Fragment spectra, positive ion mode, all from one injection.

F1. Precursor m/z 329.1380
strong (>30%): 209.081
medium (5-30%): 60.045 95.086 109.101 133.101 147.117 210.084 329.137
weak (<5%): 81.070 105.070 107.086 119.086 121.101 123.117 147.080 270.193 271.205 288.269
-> Ion C19H21O5+, likely [M+H]+ of C19H20O5; structure open. Retention 7.2 min.
Peaks:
  329.137: precursor
  209.081: C11H13O4+
  119.086: C9H11+
  109.101: C8H13+
  107.086: C8H11+
  95.086: C7H11+
  81.070: C6H9+

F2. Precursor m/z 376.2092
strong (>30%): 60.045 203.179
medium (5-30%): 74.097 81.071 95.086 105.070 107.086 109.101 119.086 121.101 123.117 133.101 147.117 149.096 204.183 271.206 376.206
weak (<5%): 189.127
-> Fragments with one fitting formula: 149.096 C10H13O+, 119.086 C9H11+, 109.101 C8H13+, 107.086 C8H11+, 105.070 C8H9+, 95.086 C7H11+. Retention 7.2 min.

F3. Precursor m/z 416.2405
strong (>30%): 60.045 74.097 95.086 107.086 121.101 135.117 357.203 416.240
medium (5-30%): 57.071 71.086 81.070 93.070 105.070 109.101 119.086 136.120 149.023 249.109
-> Tentative composition C22H35NNaO5+. Another ion of the same compound would help confirm this. Retention 7.2 min.
Peaks:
  416.240: precursor
  357.203: C20H30NaO4+
  249.109: C12H18NaO4+
  149.023: C8H5O3+
  119.086: C9H11+
  109.101: C8H13+
  107.086: C8H11+
  105.070: C8H9+
  95.086: C7H11+
  93.070: C7H9+
  81.070: C6H9+
  74.097: C4H12N+
  71.086: C5H11+
  60.045: C2H6NO+
  57.071: C4H9+

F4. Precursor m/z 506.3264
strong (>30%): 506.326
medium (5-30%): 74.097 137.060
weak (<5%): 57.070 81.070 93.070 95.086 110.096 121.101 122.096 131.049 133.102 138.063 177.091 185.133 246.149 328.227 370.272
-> Fragments with one fitting formula: 137.060 C8H9O2+, 131.049 C9H7O+, 122.096 C8H12N+, 110.096 C7H12N+, 95.086 C7H11+, 93.070 C7H9+, 81.070 C6H9+, 57.070 C4H9+. Retention 7.2 min.

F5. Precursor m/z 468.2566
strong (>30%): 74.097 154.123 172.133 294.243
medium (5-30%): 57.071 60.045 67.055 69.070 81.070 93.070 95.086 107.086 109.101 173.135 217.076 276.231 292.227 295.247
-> Fragments with one fitting formula: 172.133 C9H18NO2+, 154.123 C9H16NO+, 109.101 C8H13+, 107.086 C8H11+, 95.086 C7H11+, 93.070 C7H9+, 81.070 C6H9+. Retention 7.3 min.

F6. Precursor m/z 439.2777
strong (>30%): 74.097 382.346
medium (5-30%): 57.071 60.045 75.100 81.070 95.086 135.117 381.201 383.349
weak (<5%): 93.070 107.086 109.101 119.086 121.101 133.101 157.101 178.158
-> Fragments with one fitting formula: 95.086 C7H11+, 81.070 C6H9+. Retention 7.3 min.

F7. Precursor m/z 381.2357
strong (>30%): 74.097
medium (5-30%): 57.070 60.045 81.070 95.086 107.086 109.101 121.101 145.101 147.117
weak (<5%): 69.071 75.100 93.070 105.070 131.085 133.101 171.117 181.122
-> Fragments with one fitting formula: 109.101 C8H13+, 107.086 C8H11+, 95.086 C7H11+, 81.070 C6H9+. Retention 7.3 min.

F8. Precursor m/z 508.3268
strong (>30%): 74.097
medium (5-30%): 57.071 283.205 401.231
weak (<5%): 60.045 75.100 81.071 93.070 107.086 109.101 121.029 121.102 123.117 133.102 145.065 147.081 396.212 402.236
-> Tentative composition C28H46NO7+. Retention 7.3 min.
Peaks:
  283.205: C20H27O+
  145.065: C10H9O+
  57.071: C4H9+

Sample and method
Source given for the study: environmental samples
Instrument: Q Exactive HF
Preparation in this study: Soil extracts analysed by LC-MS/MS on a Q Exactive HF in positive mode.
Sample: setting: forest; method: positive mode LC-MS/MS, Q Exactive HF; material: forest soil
Dataset: Tuebingen Forest Soil Meta-Metabolome
MassIVE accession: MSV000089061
